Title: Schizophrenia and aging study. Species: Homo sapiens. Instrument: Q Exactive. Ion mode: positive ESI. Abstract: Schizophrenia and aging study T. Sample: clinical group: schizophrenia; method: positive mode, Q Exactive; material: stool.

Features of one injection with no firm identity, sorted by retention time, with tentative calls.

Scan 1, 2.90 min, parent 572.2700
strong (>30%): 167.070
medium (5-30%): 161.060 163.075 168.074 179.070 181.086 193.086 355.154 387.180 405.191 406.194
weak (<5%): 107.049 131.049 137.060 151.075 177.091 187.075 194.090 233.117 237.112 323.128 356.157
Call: [M+NH4]+ of C27H38O12; a weak lead is Ssioriside, COc1cc(CC(CO)C(COC2OCC(O)C(O)C2O)Cc2cc(OC)c(O)c(OC)c2)cc(OC)c1O or something close to it. Class: Lignan glycosides. (p = 0.69).
Chance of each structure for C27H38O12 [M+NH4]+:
Ssioriside, COc1cc(CC(CO)C(COC2OCC(O)C(O)C2O)Cc2cc(OC)c(O)c(OC)c2)cc(OC)c1O, p=69%
none of these, p=31%
Peak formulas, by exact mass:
151.075 C9H11O2+
161.060 C10H9O2+
163.075 C10H11O2+
167.070 C9H11O3+
177.091 C11H13O2+
179.070 C10H11O3+
181.086 C10H13O3+
193.086 C11H13O3+
233.117 C14H17O3+
237.112 C13H17O4+
405.191 C22H29O7+

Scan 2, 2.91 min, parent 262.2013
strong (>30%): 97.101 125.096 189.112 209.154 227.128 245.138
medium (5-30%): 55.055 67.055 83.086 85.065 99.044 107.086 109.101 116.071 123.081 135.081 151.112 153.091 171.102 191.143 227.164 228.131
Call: Ion formula probably C13H28NO4+. (p = 0.55).
Peak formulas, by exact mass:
55.055 C4H7+
67.055 C5H7+
83.086 C6H11+
85.065 C5H9O+
97.101 C7H13+
99.044 C5H7O2+
107.086 C8H11+
109.101 C8H13+
123.081 C8H11O+
125.096 C8H13O+
135.081 C9H11O+
151.112 C10H15O+
189.112 C9H17O4+ (C4H11N lost)
191.143 C13H19O+ (H9NO3 lost)
209.154 C13H21O2+ (2 H2O + NH3 lost)
227.164 C13H23O3+ (H2O + NH3 lost)

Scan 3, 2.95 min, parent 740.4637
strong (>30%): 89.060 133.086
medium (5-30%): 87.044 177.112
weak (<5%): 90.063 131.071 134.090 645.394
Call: Likely HO-PEG16-OH, OCCOCCOCCOCCOCCOCCOCCOCCOCCOCCOCCOCCOCCOCCOCCOCCO (C32H66O17, [M+NH4]+). Class: Organooxygen compounds. (p = 0.83).
Chance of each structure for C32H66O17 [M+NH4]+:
HO-PEG16-OH, OCCOCCOCCOCCOCCOCCOCCOCCOCCOCCOCCOCCOCCOCCOCCOCCO, p=83%
none of these, p=17%
Peak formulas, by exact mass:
87.044 C4H7O2+
89.060 C4H9O2+ (*CCOCCO)
133.086 C6H13O3+ (*CCOCCOCCO)
177.112 C8H17O4+ (*CCOCCOCCOCCO)

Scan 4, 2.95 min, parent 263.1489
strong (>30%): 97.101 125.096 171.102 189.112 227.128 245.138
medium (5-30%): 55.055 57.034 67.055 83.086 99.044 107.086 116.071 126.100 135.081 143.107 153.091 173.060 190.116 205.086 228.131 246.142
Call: Likely the lipid MG 9:1;O2 (C12H22O6, [M+H]+). (p = 0.77).
Peak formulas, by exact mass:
55.055 C4H7+
57.034 C3H5O+
67.055 C5H7+
83.086 C6H11+
97.101 C7H13+
99.044 C5H7O2+
107.086 C8H11+
125.096 C8H13O+
135.081 C9H11O+
143.107 C8H15O2+
153.091 C9H13O2+
171.102 C9H15O3+ (C3H8O3 lost)
189.112 C9H17O4+ (C3H6O2 lost)
227.128 C12H19O4+ (2 H2O lost)
245.138 C12H21O5+ (H2O lost)

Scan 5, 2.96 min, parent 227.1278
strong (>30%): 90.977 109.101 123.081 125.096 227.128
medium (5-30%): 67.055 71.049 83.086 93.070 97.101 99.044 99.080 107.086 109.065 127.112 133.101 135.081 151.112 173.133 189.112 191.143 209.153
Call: Ion formula C12H19O4+; adduct and structure open. Possibly formed in the source. (p = 1.00).
Peak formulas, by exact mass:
67.055 C5H7+
71.049 C4H7O+
83.086 C6H11+
93.070 C7H9+
97.101 C7H13+
99.044 C5H7O2+
99.080 C6H11O+
107.086 C8H11+
109.065 C7H9O+
109.101 C8H13+
123.081 C8H11O+
125.096 C8H13O+
127.112 C8H15O+
133.101 C10H13+ (C2H6O4 lost)
135.081 C9H11O+ (C3H8O3 lost)
151.112 C10H15O+ (C2H4O3 lost)
189.112 C9H17O4+ (C3H2 lost)
227.128 precursor

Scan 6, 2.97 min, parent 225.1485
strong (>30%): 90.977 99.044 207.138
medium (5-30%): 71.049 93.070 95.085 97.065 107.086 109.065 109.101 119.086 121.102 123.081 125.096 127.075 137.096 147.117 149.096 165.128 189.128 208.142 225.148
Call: C13H21O3+; most likely C13H20O3 as [M+H]+. No structure assigned. (p = 0.88).
Peak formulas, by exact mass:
71.049 C4H7O+
93.070 C7H9+
95.085 C7H11+
97.065 C6H9O+
99.044 C5H7O2+
107.086 C8H11+
109.065 C7H9O+
109.101 C8H13+
119.086 C9H11+
121.102 C9H13+
123.081 C8H11O+
125.096 C8H13O+
127.075 C7H11O2+ (C6H10O lost)
137.096 C9H13O+ (C4H8O2 lost)
147.117 C11H15+ (C2H6O3 lost)
149.096 C10H13O+ (C3H8O2 lost)
165.128 C11H17O+ (C2H4O2 lost)
189.128 C13H17O+ (2 H2O lost)
207.138 C13H19O2+ (H2O lost)
225.148 precursor

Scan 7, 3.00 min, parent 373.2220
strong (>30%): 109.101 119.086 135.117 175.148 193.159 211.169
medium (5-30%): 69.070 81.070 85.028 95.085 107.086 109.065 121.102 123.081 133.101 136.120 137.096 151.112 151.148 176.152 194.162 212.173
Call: C19H33O7+; most likely C19H32O7 as [M+H]+. No structure assigned. Class: Fatty Acyls. (p = 0.98).
Chance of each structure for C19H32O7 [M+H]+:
CC1=CC(=O)CC(C)(C)C1CCC(C)OC1OC(CO)C(O)C(O)C1O, p=12%
none of these, p=88%
Peak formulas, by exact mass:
69.070 C5H9+
81.070 C6H9+
85.028 C4H5O2+
95.085 C7H11+
107.086 C8H11+
109.065 C7H9O+
109.101 C8H13+
119.086 C9H11+
121.102 C9H13+
123.081 C8H11O+
133.101 C10H13+
135.117 C10H15+
137.096 C9H13O+
151.112 C10H15O+
151.148 C11H19+
175.148 C13H19+
193.159 C13H21O+
211.169 C13H23O2+

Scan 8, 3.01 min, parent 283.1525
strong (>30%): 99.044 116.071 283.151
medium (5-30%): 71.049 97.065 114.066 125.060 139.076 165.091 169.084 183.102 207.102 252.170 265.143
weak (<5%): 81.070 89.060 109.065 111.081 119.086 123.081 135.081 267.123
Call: Small ions: 139.076 C8H11O2+, 135.081 C9H11O+, 125.060 C7H9O2+, 123.081 C8H11O+, 119.086 C9H11+, 116.071 C5H10NO2+, 114.066 C4H8N3O+, 111.081 C7H11O+, 109.065 C7H9O+, 99.044 C5H7O2+, 97.065 C6H9O+, 89.060 C4H9O2+, 81.070 C6H9+, 71.049 C4H7O+.

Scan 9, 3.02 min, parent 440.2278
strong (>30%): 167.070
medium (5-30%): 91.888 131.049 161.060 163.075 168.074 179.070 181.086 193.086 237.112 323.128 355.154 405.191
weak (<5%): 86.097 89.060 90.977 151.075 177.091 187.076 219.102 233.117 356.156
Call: [M+NH4]+ of C22H30O8; best candidate, uncertain: 5,5'-Dimethoxysecoisolariciresinol, COc1cc(CC(CO)C(CO)Cc2cc(OC)c(O)c(OC)c2)cc(OC)c1O. Class: Dibenzylbutane lignans. (p = 0.51).
Chance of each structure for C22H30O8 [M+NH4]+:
5,5'-Dimethoxysecoisolariciresinol, COc1cc(CC(CO)C(CO)Cc2cc(OC)c(O)c(OC)c2)cc(OC)c1O, p=51%
none of these, p=49%
Peak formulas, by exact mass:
89.060 C4H9O2+
131.049 C9H7O+
161.060 C10H9O2+
163.075 C10H11O2+
167.070 C9H11O3+
179.070 C10H11O3+
181.086 C10H13O3+
187.076 C12H11O2+
193.086 C11H13O3+
233.117 C14H17O3+
237.112 C13H17O4+
323.128 C20H19O4+
355.154 C21H23O5+ (CH11NO3 lost)
405.191 C22H29O7+ (H2O + NH3 lost)

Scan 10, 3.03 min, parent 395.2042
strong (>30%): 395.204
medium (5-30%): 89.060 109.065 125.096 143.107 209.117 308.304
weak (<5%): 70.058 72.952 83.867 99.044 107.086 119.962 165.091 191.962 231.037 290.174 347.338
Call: [M+Na]+ of C19H32O7; a weak lead is Megastigm-5-en-4-one 9-glucoside, CC1=C(CCC(C)OC2OC(CO)C(O)C(O)C2O)C(C)(C)CCC1=O or something close to it. Class: Fatty Acyls. This ion alone may not settle the call. (p = 0.52).
Peak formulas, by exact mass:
89.060 C4H9O2+
99.044 C5H7O2+
107.086 C8H11+
109.065 C7H9O+
125.096 C8H13O+
143.107 C8H15O2+
165.091 C10H13O2+
209.117 C12H17O3+
395.204 precursor

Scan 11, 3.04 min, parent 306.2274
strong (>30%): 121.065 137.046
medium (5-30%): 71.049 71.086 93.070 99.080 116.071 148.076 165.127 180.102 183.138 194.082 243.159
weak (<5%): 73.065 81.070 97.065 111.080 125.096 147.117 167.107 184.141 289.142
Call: Ion formula probably C15H32NO5+. This ion alone may not settle the call. (p = 0.67).
Peak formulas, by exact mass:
71.049 C4H7O+
71.086 C5H11+
73.065 C4H9O+
93.070 C7H9+
99.080 C6H11O+
116.071 C5H10NO2+
121.065 C8H9O+
148.076 C9H10NO+
165.127 C11H17O+
243.159 C13H23O4+ (C2H9NO lost)

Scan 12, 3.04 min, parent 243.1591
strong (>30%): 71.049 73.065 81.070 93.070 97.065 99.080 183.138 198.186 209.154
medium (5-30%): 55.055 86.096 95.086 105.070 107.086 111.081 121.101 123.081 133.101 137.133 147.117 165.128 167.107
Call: Losses from the precursor: C2H4O2 to 183.138. Small ions: 165.128 C11H17O+, 137.133 C10H17+, 123.081 C8H11O+, 121.101 C9H13+, 111.081 C7H11O+, 107.086 C8H11+, 99.080 C6H11O+, 97.065 C6H9O+, 95.086 C7H11+, 93.070 C7H9+, 86.096 C5H12N+, 81.070 C6H9+, 73.065 C4H9O+, 71.049 C4H7O+, 55.055 C4H7+. Often a marker: 86.096 (leucine or isoleucine immonium); isomers are possible.

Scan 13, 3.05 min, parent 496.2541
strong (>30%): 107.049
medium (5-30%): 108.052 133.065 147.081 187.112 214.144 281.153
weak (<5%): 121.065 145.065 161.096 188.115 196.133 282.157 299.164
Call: [M+NH4]+ of C25H34O9; a weak lead is OCC1OC(OC(CCc2ccc(O)cc2)CC(O)CCc2ccc(O)cc2)C(O)C(O)C1O or something close to it. (p = 0.52).
Chance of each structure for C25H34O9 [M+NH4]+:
OCC1OC(OC(CCc2ccc(O)cc2)CC(O)CCc2ccc(O)cc2)C(O)C(O)C1O, p=52%
OCC1OC(OC(CCc2ccc(O)cc2)C(O)CCCc2ccc(O)cc2)C(O)C(O)C1O, p=6%
none of these, p=42%
Peak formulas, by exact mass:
107.049 C7H7O+
133.065 C9H9O+
147.081 C10H11O+
161.096 C11H13O+
187.112 C13H15O+
214.144 C11H20NO3+

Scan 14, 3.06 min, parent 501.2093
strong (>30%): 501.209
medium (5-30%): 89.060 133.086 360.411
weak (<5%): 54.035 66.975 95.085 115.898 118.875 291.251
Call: Ion formula probably C25H34NaO9+. (p = 0.71).
Peak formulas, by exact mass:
89.060 C4H9O2+
95.085 C7H11+
133.086 C6H13O3+
501.209 precursor

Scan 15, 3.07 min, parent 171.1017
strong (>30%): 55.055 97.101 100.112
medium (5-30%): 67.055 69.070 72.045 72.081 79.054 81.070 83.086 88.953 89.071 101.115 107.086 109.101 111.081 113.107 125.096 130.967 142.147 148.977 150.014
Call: C9H15O3+; most likely C9H14O3 as [M+H]+. No structure assigned. (p = 0.76).
Peak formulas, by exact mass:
55.055 C4H7+
67.055 C5H7+
69.070 C5H9+
79.054 C6H7+ (C3H8O3 lost)
81.070 C6H9+ (C3H6O3 lost)
83.086 C6H11+ (C3H4O3 lost)
97.101 C7H13+ (C2H2O3 lost)
107.086 C8H11+ (CH2O2 + H2O lost)
109.101 C8H13+ (CH2O3 lost)
111.081 C7H11O+ (C2H4O2 lost)
125.096 C8H13O+ (CH2O2 lost)

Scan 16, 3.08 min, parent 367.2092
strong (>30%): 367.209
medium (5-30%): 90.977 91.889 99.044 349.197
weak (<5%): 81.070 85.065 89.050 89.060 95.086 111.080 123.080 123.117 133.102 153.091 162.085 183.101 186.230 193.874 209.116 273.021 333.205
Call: Ion formula probably C18H32NaO6+. (p = 0.81).
Peak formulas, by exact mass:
81.070 C6H9+
85.065 C5H9O+
89.060 C4H9O2+
95.086 C7H11+
99.044 C5H7O2+
111.080 C7H11O+
123.080 C8H11O+
123.117 C9H15+
133.102 C10H13+
153.091 C9H13O2+
183.101 C10H15O3+
367.209 precursor

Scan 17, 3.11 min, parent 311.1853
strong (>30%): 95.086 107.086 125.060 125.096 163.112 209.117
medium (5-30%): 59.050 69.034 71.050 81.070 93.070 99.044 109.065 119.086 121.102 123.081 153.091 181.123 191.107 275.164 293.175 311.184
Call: Ion formula probably C17H27O5+. A better scan would help confirm this. (p = 0.86).
Peak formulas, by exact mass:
59.050 C3H7O+
69.034 C4H5O+
71.050 C4H7O+
81.070 C6H9+
93.070 C7H9+
95.086 C7H11+
99.044 C5H7O2+
107.086 C8H11+
109.065 C7H9O+
119.086 C9H11+
121.102 C9H13+
123.081 C8H11O+
125.060 C7H9O2+
125.096 C8H13O+
153.091 C9H13O2+
163.112 C11H15O+
181.123 C11H17O2+
191.107 C12H15O2+
209.117 C12H17O3+
275.164 C17H23O3+ (2 H2O lost)
293.175 C17H25O4+ (H2O lost)
311.184 precursor

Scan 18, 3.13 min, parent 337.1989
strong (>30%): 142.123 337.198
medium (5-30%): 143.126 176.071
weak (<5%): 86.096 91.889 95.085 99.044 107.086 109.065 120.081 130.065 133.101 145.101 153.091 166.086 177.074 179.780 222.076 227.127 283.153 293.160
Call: Small ions: 142.123 C8H16NO+, 130.065 C9H8N+, 109.065 C7H9O+, 107.086 C8H11+.

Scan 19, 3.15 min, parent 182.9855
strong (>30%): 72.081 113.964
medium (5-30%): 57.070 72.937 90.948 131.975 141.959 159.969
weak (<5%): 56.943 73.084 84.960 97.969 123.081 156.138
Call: Probably not a sample metabolite as such: iron adduct ion, FeC5H7N2O2+. (p = 0.82)

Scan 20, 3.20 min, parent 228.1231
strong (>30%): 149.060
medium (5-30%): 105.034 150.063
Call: Likely 2-(2-Hydroxyethoxy)ethyl benzoate, O=C(OCCOCCO)c1ccccc1 (C11H14O4, [M+NH4]+). Class: Benzene and substituted derivatives. (p = 0.82).
Chance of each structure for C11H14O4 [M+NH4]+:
2-(2-Hydroxyethoxy)ethyl benzoate, O=C(OCCOCCO)c1ccccc1, p=82%
none of these, p=18%
Peak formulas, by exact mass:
105.034 C7H5O+ benzoyl
149.060 C9H9O2+ (*CCOC(=O)c1ccccc1)

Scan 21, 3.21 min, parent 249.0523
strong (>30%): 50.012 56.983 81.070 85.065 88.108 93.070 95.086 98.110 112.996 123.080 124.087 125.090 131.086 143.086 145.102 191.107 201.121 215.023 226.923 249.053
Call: Ion formula probably C11H14KO4+. This ion alone may not settle the call.

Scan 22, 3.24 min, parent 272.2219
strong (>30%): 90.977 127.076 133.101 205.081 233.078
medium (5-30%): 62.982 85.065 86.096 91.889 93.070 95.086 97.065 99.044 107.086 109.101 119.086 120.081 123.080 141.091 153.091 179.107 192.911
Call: Ion formula probably C15H30NO3+. A better scan would help confirm this. (p = 0.80).
Peak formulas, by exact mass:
85.065 C5H9O+
86.096 C5H12N+
93.070 C7H9+
95.086 C7H11+
97.065 C6H9O+
99.044 C5H7O2+
107.086 C8H11+
109.101 C8H13+
119.086 C9H11+
120.081 C8H10N+
123.080 C8H11O+
127.076 C7H11O2+
133.101 C10H13+
141.091 C8H13O2+
